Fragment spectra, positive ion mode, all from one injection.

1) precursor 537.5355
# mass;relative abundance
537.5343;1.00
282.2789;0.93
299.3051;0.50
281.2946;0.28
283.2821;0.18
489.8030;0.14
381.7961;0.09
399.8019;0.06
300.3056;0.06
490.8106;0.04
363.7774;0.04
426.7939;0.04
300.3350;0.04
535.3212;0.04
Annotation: Tentatively N-[2-(hexadecanoylamino)ethyl]hexadecanamide, CCCCCCCCCCCCCCCC(=O)NCCNC(=O)CCCCCCCCCCCCCCC or a related isomer (C34H68N2O2, [M+H]+). Class: Fatty Acyls. This scan alone may not settle the call. Confidence 0.63. Retention time: 357 s.
Structure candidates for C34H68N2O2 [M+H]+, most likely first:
N-[2-(hexadecanoylamino)ethyl]hexadecanamide, CCCCCCCCCCCCCCCC(=O)NCCNC(=O)CCCCCCCCCCCCCCC: 63%
none of these: 37%

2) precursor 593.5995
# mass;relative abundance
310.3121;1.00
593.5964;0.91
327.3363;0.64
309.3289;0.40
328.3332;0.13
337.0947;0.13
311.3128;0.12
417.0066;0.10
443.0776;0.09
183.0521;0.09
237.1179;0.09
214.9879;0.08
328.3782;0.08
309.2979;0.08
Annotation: Best ion formula, uncertain: C38H77N2O2+. Confidence 0.66. Retention time: 357 s.
Structure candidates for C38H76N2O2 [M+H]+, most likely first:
CCCCCCCCCCCCCCCCCC(=O)NCCNC(=O)CCCCCCCCCCCCCCCCC: 40%
CC(C)CCCCCCCCCCCCCCC(=O)NCCNC(=O)CCCCCCCCCCCCCCC(C)C: 4%
none of these: 56%

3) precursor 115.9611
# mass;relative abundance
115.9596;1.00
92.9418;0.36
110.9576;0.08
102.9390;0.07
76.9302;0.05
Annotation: Reads as inorganic or metal-containing ion. This scan alone may not settle the call. Confidence 0.78. Retention time: 357 s.

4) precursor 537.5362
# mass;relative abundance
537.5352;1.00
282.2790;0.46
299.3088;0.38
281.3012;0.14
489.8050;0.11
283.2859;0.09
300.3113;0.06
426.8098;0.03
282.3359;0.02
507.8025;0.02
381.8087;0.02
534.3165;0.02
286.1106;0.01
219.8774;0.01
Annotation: Best ion formula, uncertain: C34H69N2O2+. Retention time: 357 s.

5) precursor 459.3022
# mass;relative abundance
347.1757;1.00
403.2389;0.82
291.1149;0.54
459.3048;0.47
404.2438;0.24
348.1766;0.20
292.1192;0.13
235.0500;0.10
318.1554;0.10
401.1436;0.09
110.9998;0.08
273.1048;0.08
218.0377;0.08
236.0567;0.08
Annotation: [M+H]+ of C28H43O3P; best candidate, uncertain: bis(2,4-ditert-butylphenyl) hydrogen phosphite, CC(C)(C)c1ccc(OP(O)Oc2ccc(C(C)(C)C)cc2C(C)(C)C)c(C(C)(C)C)c1. Class: Benzene and substituted derivatives. Confidence 0.51. Retention time: 358 s.
Structure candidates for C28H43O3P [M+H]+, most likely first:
bis(2,4-ditert-butylphenyl) hydrogen phosphite, CC(C)(C)c1ccc(OP(O)Oc2ccc(C(C)(C)C)cc2C(C)(C)C)c(C(C)(C)C)c1: 51%
bis(2,6-ditert-butylphenyl) hydrogen phosphite, CC(C)(C)c1cccc(C(C)(C)C)c1OP(O)Oc1c(C(C)(C)C)cccc1C(C)(C)C: 3%
none of these: 46%

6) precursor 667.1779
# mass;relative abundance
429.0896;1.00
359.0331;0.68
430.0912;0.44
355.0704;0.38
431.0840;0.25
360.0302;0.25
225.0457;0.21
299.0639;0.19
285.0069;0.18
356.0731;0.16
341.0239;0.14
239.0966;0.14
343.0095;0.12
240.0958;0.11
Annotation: Reads as siloxane background ion. Confidence 0.95. Retention time: 363 s.

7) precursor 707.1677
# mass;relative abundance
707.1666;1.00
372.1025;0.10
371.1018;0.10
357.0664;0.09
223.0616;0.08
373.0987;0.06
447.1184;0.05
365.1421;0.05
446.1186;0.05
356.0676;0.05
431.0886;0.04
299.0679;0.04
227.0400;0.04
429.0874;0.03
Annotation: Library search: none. Candidate ion formulas, none certain: C32H35O16S+ (score 0.11, explains 100%). Retention time: 364 s.

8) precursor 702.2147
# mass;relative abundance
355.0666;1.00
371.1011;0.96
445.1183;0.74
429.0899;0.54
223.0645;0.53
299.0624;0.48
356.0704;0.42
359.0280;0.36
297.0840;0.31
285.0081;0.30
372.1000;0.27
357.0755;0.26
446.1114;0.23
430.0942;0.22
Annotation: Reads as siloxane background ion. Confidence 0.95. Retention time: 364 s.

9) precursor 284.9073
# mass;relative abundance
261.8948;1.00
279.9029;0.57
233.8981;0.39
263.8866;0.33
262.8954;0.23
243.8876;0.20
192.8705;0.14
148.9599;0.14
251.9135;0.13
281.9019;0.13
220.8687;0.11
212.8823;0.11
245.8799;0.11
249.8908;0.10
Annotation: Reads as inorganic or metal-containing ion. Confidence 0.80. Retention time: 374 s.

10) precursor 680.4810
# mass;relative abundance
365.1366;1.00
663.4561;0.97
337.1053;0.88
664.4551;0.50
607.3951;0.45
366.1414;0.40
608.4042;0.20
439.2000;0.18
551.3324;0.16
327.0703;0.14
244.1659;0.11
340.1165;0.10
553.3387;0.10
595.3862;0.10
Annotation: Best ion formula, uncertain: C42H67NO4P+. This scan alone may not settle the call. Retention time: 381 s.

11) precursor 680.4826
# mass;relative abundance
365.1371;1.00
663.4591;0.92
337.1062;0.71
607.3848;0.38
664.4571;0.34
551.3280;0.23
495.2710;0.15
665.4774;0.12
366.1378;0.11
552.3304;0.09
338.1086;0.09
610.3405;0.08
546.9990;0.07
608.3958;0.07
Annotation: Best ion formula, uncertain: C42H67NO4P+. This scan alone may not settle the call. Some main peaks are unassigned, so the spectrum may be mixed. Retention time: 382 s.

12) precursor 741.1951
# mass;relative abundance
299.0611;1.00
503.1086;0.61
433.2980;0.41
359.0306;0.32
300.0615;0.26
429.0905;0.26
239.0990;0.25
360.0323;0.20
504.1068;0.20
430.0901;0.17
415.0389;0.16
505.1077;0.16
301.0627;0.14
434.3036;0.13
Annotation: Reads as siloxane background ion. Confidence 0.95. Retention time: 386 s.

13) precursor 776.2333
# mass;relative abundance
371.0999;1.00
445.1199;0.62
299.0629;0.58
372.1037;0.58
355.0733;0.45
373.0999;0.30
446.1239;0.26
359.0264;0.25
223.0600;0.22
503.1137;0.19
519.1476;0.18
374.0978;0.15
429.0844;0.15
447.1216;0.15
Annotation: Reads as siloxane background ion. This scan alone may not settle the call. Confidence 0.93. Retention time: 387 s.

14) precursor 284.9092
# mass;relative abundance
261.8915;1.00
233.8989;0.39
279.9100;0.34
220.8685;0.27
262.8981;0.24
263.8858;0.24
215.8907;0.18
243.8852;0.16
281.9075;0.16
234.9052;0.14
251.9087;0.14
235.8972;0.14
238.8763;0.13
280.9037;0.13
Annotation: Reads as inorganic or metal-containing ion. Confidence 0.80. Retention time: 391 s.

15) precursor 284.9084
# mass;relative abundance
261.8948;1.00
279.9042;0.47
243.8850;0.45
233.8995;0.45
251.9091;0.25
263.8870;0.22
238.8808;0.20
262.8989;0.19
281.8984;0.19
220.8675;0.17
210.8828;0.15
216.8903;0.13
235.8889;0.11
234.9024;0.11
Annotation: Reads as inorganic or metal-containing ion. Confidence 0.80. Retention time: 394 s.

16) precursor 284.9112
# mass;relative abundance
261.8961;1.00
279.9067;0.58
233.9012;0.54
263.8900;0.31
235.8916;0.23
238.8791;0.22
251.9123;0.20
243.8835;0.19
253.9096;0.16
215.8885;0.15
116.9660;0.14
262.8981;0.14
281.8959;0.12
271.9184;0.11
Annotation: Reads as inorganic or metal-containing ion. Confidence 0.80. Retention time: 394 s.

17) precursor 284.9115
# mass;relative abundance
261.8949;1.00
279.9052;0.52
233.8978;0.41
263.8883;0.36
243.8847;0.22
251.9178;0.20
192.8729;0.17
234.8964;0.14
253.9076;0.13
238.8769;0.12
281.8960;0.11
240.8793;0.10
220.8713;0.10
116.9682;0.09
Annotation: Reads as inorganic or metal-containing ion. Confidence 0.80. Retention time: 396 s.

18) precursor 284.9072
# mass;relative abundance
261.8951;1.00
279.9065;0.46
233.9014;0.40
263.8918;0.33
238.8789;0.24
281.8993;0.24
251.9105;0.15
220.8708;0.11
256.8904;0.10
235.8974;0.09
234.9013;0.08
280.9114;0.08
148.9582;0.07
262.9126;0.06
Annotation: Reads as inorganic or metal-containing ion. Confidence 0.80. Retention time: 400 s.

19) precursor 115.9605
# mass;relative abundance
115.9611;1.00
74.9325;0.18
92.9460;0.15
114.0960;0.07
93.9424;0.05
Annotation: Reads as inorganic or metal-containing ion. This scan alone may not settle the call. Confidence 0.78. Retention time: 402 s.

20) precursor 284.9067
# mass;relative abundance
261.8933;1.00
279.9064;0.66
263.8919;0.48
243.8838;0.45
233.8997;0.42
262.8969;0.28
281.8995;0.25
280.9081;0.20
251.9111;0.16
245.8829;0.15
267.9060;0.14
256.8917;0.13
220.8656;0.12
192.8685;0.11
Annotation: Reads as inorganic or metal-containing ion. Confidence 0.80. Retention time: 403 s.

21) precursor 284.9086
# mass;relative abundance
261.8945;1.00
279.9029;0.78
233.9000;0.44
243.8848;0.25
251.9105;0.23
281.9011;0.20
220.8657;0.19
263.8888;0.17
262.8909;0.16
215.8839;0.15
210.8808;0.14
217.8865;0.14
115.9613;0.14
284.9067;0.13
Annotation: Reads as inorganic or metal-containing ion. This scan alone may not settle the call. Confidence 0.69. Retention time: 406 s.

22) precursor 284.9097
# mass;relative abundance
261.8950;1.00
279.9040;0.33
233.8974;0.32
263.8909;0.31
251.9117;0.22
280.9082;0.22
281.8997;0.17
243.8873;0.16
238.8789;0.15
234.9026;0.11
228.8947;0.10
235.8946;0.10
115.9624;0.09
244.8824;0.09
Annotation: Reads as inorganic or metal-containing ion. This scan alone may not settle the call. Confidence 0.68. Retention time: 407 s.

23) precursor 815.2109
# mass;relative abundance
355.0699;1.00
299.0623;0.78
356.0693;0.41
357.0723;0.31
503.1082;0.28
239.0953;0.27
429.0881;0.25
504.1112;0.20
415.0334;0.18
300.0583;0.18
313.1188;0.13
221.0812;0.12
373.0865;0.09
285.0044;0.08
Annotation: Reads as siloxane background ion. Confidence 0.95. Retention time: 409 s.

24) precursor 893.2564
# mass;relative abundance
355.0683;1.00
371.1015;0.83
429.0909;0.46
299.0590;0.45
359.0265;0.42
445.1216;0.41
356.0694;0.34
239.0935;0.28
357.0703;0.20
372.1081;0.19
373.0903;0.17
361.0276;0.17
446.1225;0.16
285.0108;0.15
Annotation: Reads as siloxane background ion. This scan alone may not settle the call. Confidence 0.93. Retention time: 409 s.

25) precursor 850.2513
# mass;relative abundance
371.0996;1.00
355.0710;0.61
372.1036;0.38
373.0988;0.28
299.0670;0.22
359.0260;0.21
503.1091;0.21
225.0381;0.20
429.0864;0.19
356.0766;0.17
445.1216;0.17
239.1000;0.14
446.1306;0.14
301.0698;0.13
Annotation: Reads as siloxane background ion. This scan alone may not settle the call. Confidence 0.93. Retention time: 410 s.

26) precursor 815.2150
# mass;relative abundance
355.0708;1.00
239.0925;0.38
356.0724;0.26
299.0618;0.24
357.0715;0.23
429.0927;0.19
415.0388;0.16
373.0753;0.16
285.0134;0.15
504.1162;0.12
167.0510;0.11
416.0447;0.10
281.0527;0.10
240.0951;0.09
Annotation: Reads as siloxane background ion. Confidence 0.95. Retention time: 411 s.

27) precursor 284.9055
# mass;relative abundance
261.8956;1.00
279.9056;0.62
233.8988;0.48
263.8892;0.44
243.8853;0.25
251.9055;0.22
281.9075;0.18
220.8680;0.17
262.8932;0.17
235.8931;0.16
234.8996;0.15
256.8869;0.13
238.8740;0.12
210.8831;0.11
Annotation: Reads as inorganic or metal-containing ion. Confidence 0.80. Retention time: 412 s.

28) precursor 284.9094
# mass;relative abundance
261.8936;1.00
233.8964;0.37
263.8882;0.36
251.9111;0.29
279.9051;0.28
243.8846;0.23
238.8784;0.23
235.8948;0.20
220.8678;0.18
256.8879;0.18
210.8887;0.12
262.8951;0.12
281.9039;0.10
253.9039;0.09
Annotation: Reads as inorganic or metal-containing ion. Confidence 0.80. Retention time: 413 s.

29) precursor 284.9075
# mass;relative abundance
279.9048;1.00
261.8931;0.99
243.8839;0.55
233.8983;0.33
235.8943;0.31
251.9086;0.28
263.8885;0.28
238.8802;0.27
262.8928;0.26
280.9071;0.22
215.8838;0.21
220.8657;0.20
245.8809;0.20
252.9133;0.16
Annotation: Reads as inorganic or metal-containing ion. Confidence 0.80. Retention time: 414 s.

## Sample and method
Species: Homo sapiens
Instrument: maXis
Sample: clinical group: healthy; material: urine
Dataset: DrugMetabolism
MassIVE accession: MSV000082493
